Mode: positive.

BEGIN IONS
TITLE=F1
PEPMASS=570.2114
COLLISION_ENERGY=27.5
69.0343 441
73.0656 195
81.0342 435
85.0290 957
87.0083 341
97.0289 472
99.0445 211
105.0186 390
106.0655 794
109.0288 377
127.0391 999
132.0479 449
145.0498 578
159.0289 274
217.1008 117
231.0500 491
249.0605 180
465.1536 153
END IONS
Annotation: Fragments with one fitting formula: 159.0289 C6H7O5+, 145.0498 C6H9O4+, 127.0391 C6H7O3+, 109.0288 C6H5O2+, 106.0655 C7H8N+, 105.0186 C3H5O4+, 99.0445 C5H7O2+, 97.0289 C5H5O2+, 87.0083 C3H3O3+, 85.0290 C4H5O2+. Ranked ion formulas (unconfirmed): C25H36N3O10S+, score 0.26. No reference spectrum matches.

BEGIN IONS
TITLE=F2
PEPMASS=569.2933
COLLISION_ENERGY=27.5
67.0549 20 C5H7+
259.0792 17 C9H16NaO7+
389.2298 16 C21H34NaO5+
407.2354 16
455.1866 25
469.2043 72 C21H34NaO10+
551.2831 321 C27H44NaO10+
569.2924 999 precursor
END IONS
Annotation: Likely formula C27H46O11 ([M+Na]+, ion C27H46NaO11+).

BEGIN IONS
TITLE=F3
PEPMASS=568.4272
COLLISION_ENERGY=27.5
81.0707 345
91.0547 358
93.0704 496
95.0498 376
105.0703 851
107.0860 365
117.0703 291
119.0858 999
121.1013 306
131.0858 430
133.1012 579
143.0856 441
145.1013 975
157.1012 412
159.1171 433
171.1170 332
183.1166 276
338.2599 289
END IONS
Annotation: Fragments with one fitting formula: 171.1170 C13H15+, 159.1171 C12H15+, 157.1012 C12H13+, 145.1013 C11H13+, 143.0856 C11H11+, 133.1012 C10H13+, 131.0858 C10H11+, 121.1013 C9H13+, 119.0858 C9H11+, 117.0703 C9H9+, 107.0860 C8H11+, 105.0703 C8H9+, 93.0704 C7H9+, 91.0547 C7H7+. Often a marker: 91.0547 (benzyl or tropylium); isomers are possible. Formula: undetermined. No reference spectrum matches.

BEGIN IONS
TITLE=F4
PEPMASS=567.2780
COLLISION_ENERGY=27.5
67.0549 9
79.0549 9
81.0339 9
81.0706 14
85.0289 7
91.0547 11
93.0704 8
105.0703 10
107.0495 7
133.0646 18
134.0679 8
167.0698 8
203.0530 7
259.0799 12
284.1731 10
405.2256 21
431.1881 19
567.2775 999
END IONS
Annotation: Losses from the precursor: C6H10O5 to 405.2256. Fragments with one fitting formula: 133.0646 C9H9O+, 107.0495 C7H7O+, 105.0703 C8H9+, 93.0704 C7H9+, 91.0547 C7H7+, 85.0289 C4H5O2+, 81.0339 C5H5O+, 79.0549 C6H7+. Often a marker: 91.0547 (benzyl or tropylium); isomers are possible. Formula: undetermined. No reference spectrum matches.

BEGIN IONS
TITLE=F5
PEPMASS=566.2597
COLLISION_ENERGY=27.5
70.0788 60
79.0549 80 C6H7+
81.0706 55 C6H9+
85.0291 51 C4H5O2+
91.0547 68 C7H7+
93.0705 96 C7H9+
105.0703 380 C8H9+
107.0495 415 C7H7O+
107.0860 123 C8H11+
119.0860 68 C9H11+
121.0650 74 C8H9O+
131.0854 67 C10H11+
133.0650 843 C9H9O+
145.1014 147 C11H13+
147.0806 123 C10H11O+
189.1272 62 C13H17O+
265.1588 216 C19H21O+
283.1693 999 C19H23O2+
END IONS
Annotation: Likely formula C28H36O11 ([M+NH4]+, ion C28H40NO11+).
Possible structures for C28H36O11 [M+NH4]+ (probability): O=C(O)CC(=O)OCC1OC(OC(CCCCc2ccc(O)cc2)CCc2ccc(O)cc2)C(O)C(O)C1O (in silico), p=0.13 | not listed, p=0.87

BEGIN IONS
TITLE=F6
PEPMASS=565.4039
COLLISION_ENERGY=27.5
67.0551 300 C5H7+
79.0549 278 C6H7+
81.0706 336 C6H9+
91.0548 372 C7H7+
93.0704 482 C7H9+
95.0860 347 C7H11+
105.0703 999 C8H9+
107.0860 365 C8H11+
119.0858 610 C9H11+
121.1015 539 C9H13+
131.0858 255 C10H11+
133.1015 395 C10H13+
145.1012 388 C11H13+
157.1014 429 C12H13+
169.1017 237 C13H13+
171.1170 287 C13H15+
173.1328 248 C13H17+
565.4042 948 precursor
END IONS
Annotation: [M+H]+ of C40H52O2; a weak lead is CC(C#CC1=C(C)CC(O)CC1(C)C)=CC=CC(C)=CC=CC=C(C)C=CC=C(C)C#CC1C(C)=CC(O)CC1(C)C or something close to it. Likely class: Prenol lipids.
Possible structures (probability): violaxanthin, CC(C=CC=C(C)C=CC12OC1(C)CC(O)CC2(C)C)=CC=CC=C(C)C=CC=C(C)C=CC12OC1(C)CC(O)CC2(C)C as [M+H-2H2O]+, p=0.05 | CC(C#CC1=C(C)CC(O)CC1(C)C)=CC=CC(C)=CC=CC=C(C)C=CC=C(C)C#CC1C(C)=CC(O)CC1(C)C as [M+H]+, p=0.05 | not listed, p=0.90

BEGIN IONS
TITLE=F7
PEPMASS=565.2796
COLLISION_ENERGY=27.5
67.0551 598 C5H7+
79.0550 91 C6H7+
81.0706 112 C6H9+
91.0548 77 C7H7+
109.1016 114 C8H13+
123.0443 999 C7H7O2+
147.0441 237 C9H7O2+
151.0390 199 C8H7O3+
163.0388 78 C9H7O3+
165.0548 143 C9H9O3+
179.0704 472 C10H11O3+
189.0549 69 C11H9O3+
191.0705 82 C11H11O3+
287.1276 77 C17H19O4+
331.1171 116
413.2325 111 C25H33O5+
547.2688 132 C33H39O7+
565.2794 226 precursor
END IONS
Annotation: Tentative composition C33H41O8+.

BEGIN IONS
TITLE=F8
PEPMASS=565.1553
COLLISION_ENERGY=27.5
271.0601 999 C15H11O5+
317.0657 46 C16H13O7+
433.1131 80 C21H21O10+
END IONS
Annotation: [M+H]+ of C26H28O14; probably Apiin, O=c1cc(-c2ccc(O)cc2)oc2cc(OC3OC(CO)C(O)C(O)C3OC3OCC(O)(CO)C3O)cc(O)c12 or a near isomer. Likely class: Flavonoids.
Possible structures for C26H28O14 [M+H]+ (probability): Apiin, O=c1cc(-c2ccc(O)cc2)oc2cc(OC3OC(CO)C(O)C(O)C3OC3OCC(O)(CO)C3O)cc(O)c12, p=0.79 | not listed, p=0.21

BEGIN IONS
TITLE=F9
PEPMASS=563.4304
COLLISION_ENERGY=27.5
55.0551 195 C4H7+
67.0551 891 C5H7+
69.0707 183 C5H9+
71.0499 376 C4H7O+
79.0549 347 C6H7+
81.0706 999 C6H9+
91.0548 393 C7H7+
93.0705 314 C7H9+
95.0861 391 C7H11+
105.0701 202 C8H9+
107.0859 204 C8H11+
109.1016 199 C8H13+
123.1171 169 C9H15+
133.1012 238 C10H13+
151.1117 136 C10H15O+
183.1384 170 C11H19O2+
519.4044 222 C32H55O5+
563.4316 507 precursor
END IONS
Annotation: Tentative composition C34H59O6+.

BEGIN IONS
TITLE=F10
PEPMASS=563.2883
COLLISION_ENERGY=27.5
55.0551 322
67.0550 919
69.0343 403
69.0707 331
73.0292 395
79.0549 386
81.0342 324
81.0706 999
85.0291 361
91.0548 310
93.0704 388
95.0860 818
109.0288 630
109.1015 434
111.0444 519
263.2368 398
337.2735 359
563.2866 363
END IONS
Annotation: Fragments with one fitting formula: 111.0444 C6H7O2+, 109.1015 C8H13+, 109.0288 C6H5O2+, 95.0860 C7H11+, 93.0704 C7H9+, 91.0548 C7H7+. Often a marker: 91.0548 (benzyl or tropylium); isomers are possible. Formula: undetermined. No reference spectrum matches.

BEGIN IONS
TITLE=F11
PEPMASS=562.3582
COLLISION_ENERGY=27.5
55.0551 529 C4H7+
67.0550 999 C5H7+
69.0707 225 C5H9+
79.0549 457 C6H7+
81.0705 764 C6H9+
83.0863 228 C6H11+
85.0291 186 C4H5O2+
91.0547 354 C7H7+
93.0704 393 C7H9+
95.0860 352 C7H11+
97.1016 316 C7H13+
105.0704 199 C8H9+
107.0860 262 C8H11+
109.1016 535 C8H13+
119.0858 193 C9H11+
125.0963 276 C8H13O+
173.1174 264 C9H17O3+
229.1434 380 C12H21O4+
END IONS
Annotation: Likely formula C28H48O10 ([M+NH4]+, ion C28H52NO10+).

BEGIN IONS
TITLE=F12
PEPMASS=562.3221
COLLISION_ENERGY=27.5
55.0551 104 C4H7+
67.0550 104 C5H7+
69.0343 59 C4H5O+
69.0706 104 C5H9+
79.0549 104 C6H7+
81.0342 95 C5H5O+
81.0706 108 C6H9+
91.0547 86 C7H7+
93.0705 76 C7H9+
97.1017 64 C7H13+
105.0705 79 C8H9+
119.0856 74 C9H11+
127.0391 96 C6H7O3+
223.1331 87 C13H19O3+
273.1852 86 C18H25O2+
291.1955 999 C18H27O3+
365.2326 185 C21H33O5+
435.2378 76 C24H35O7+
END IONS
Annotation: Likely formula C27H44O11 ([M+NH4]+, ion C27H48NO11+).

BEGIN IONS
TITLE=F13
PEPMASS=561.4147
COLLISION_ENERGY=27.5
55.0551 218 C4H7+
67.0550 860 C5H7+
69.0706 169 C5H9+
71.0499 578 C4H7O+
79.0549 600 C6H7+
81.0705 999 C6H9+
91.0548 583 C7H7+
93.0704 640 C7H9+
95.0861 387 C7H11+
105.0703 328 C8H9+
107.0859 336 C8H11+
109.1015 158 C8H13+
121.1015 267 C9H13+
123.1171 168 C9H15+
133.1013 292 C10H13+
183.1379 196 C11H19O2+
517.3890 289 C32H53O5+
561.4161 627 precursor
END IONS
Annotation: Tentative composition C34H57O6+.

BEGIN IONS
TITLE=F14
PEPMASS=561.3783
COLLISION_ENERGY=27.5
55.0551 340 C4H7+
67.0550 897 C5H7+
79.0549 835 C6H7+
81.0706 903 C6H9+
91.0548 526 C7H7+
93.0704 999 C7H9+
95.0860 796 C7H11+
105.0703 323 C8H9+
107.0859 596 C8H11+
121.1013 611 C9H13+
135.1169 632 C10H15+
145.1012 391 C11H13+
163.1118 559 C11H15O+
227.1279 918 C12H19O4+
245.1385 363 C12H21O5+
335.2583 383 C21H35O3+
543.3676 316 C33H51O6+
561.3777 601 precursor
END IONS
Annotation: Likely formula C33H52O7 ([M+H]+, ion C33H53O7+).

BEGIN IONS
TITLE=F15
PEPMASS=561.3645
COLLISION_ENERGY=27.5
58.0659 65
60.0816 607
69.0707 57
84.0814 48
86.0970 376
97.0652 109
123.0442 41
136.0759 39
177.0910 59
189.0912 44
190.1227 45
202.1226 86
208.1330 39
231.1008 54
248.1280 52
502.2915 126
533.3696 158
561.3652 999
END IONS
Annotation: Losses from the precursor: CO to 533.3696, C3H9N to 502.2915. Fragments with one fitting formula: 136.0759 C8H10NO+, 123.0442 C7H7O2+, 97.0652 C6H9O+, 86.0970 C5H12N+, 84.0814 C5H10N+. Often a marker: 86.0970 (leucine or isoleucine immonium); isomers are possible. Formula: undetermined. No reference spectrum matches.

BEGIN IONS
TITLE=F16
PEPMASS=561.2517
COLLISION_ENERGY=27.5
107.0494 7 C7H7O+
119.0494 9 C8H7O+
123.0444 47 C7H7O2+
133.0649 7 C9H9O+
135.0447 9 C8H7O2+
139.0390 28 C7H7O3+
147.0440 13 C9H7O2+
163.0391 31 C9H7O3+
213.0547 6 C13H9O3+
259.0596 19 C14H11O5+
271.0603 11 C15H11O5+
317.0847 12 C11H18NaO9+
333.0799 10 C11H18NaO10+
335.0948 58 C11H20NaO10+
393.0961 10
409.0933 15
429.2100 7 C19H34NaO9+
561.2517 999 precursor
END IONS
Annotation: Likely formula C24H42O13 ([M+Na]+, ion C24H42NaO13+).

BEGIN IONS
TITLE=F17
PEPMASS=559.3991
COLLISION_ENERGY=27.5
55.0550 302 C4H7+
67.0551 999 C5H7+
69.0705 239 C5H9+
79.0550 868 C6H7+
81.0706 983 C6H9+
91.0548 574 C7H7+
93.0704 842 C7H9+
95.0496 261 C6H7O+
95.0860 470 C7H11+
105.0703 498 C8H9+
107.0859 418 C8H11+
119.0858 386 C9H11+
131.0858 226 C10H11+
135.1170 223 C10H15+
147.1167 450 C11H15+
171.1167 264 C13H15+
281.1741 391
541.3905 501 C34H53O5+
END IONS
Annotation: Tentative composition C34H55O6+.

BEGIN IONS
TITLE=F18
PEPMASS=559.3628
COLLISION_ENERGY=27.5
55.0551 727 C4H7+
67.0550 854 C5H7+
69.0706 447 C5H9+
79.0549 882 C6H7+
81.0342 649 C5H5O+
81.0705 999 C6H9+
91.0548 690 C7H7+
93.0703 590 C7H9+
95.0860 507 C7H11+
105.0703 717 C8H9+
107.0859 525 C8H11+
119.0859 525 C9H11+
131.0857 420 C10H11+
133.1011 413 C10H13+
145.1012 378 C11H13+
275.2004 525 C18H27O2+
541.3532 578 C33H49O6+
559.3640 672 precursor
END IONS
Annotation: Tentative composition C33H51O7+.

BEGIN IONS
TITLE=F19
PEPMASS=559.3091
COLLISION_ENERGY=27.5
123.0442 83 C7H7O2+
127.0393 54 C6H7O3+
293.1188 46 C19H17O3+
397.2563 999 C20H38NaO6+
559.3093 983 precursor
END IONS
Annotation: Tentative composition C26H48NaO11+.

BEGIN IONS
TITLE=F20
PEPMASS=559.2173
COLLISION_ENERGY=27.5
69.0343 57 C4H5O+
79.0549 59 C6H7+
81.0341 45 C5H5O+
85.0291 94 C4H5O2+
105.0703 168 C8H9+
109.0287 49 C6H5O2+
127.0392 68 C6H7O3+
133.0649 651 C9H9O+
135.0441 662 C8H7O2+
191.1067 999 C12H15O2+
255.1016 81 C16H15O3+
END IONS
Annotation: Likely formula C29H34O11 ([M+H]+, ion C29H35O11+).

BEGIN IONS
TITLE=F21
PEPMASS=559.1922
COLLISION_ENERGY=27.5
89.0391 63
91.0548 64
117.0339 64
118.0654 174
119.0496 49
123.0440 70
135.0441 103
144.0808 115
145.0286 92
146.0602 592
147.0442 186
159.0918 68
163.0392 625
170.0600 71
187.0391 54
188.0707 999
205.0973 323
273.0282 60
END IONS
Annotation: Fragments with one fitting formula: 159.0918 C10H11N2+, 144.0808 C10H10N+, 123.0440 C7H7O2+, 118.0654 C8H8N+, 91.0548 C7H7+, 89.0391 C7H5+. Ranked ion formulas (unconfirmed): C27H31N2O11+, score 0.42. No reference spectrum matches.

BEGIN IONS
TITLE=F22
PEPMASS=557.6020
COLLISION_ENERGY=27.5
55.0551 188 C4H7+
57.0708 299 C4H9+
67.0550 406 C5H7+
69.0708 317 C5H9+
71.0864 330 C5H11+
79.0546 60 C6H7+
81.0706 720 C6H9+
83.0861 270 C6H11+
85.1017 151 C6H13+
95.0861 999 C7H11+
97.1017 217 C7H13+
109.1015 482 C8H13+
111.1172 189 C8H15+
123.1174 258 C9H15+
125.1328 97 C9H17+
137.1322 98 C10H17+
151.1478 59 C11H19+
557.6037 395 precursor
END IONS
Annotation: Tentative composition C40H77+.

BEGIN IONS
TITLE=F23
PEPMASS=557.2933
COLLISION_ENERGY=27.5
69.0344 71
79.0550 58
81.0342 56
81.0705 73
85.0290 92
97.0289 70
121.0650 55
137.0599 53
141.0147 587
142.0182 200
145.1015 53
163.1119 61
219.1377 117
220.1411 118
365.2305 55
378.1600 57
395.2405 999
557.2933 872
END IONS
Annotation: Losses from the precursor: C6H10O5 to 395.2405. Fragments with one fitting formula: 163.1119 C11H15O+, 145.1015 C11H13+, 137.0599 C8H9O2+, 121.0650 C8H9O+, 97.0289 C5H5O2+, 85.0290 C4H5O2+, 81.0705 C6H9+. Formula: undetermined. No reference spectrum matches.

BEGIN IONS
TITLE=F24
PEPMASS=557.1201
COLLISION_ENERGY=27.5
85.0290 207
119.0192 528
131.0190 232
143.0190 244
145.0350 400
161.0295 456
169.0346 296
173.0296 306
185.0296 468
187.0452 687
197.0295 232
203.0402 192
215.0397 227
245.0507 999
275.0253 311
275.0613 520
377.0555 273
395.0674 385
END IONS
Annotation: Losses from the precursor: C6H10O5 to 395.0674. Fragments with one fitting formula: 85.0290 C4H5O2+. Formula: undetermined. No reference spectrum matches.

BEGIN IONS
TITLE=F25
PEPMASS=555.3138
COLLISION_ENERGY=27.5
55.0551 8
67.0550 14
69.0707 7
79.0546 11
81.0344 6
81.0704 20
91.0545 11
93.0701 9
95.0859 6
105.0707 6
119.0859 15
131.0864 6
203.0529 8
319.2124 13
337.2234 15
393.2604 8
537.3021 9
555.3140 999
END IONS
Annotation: Fragments with one fitting formula: 119.0859 C9H11+, 95.0859 C7H11+, 93.0701 C7H9+, 91.0545 C7H7+, 81.0704 C6H9+, 79.0546 C6H7+. Often a marker: 91.0545 (benzyl or tropylium); isomers are possible. Formula: undetermined. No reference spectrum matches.

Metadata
Organism listed for the study: Artocarpus heterophyllus
MS platform: Q Exactive
Title: Reference metabolome of Artocarpus heterophyllus, several tissues, redundant spectra removed
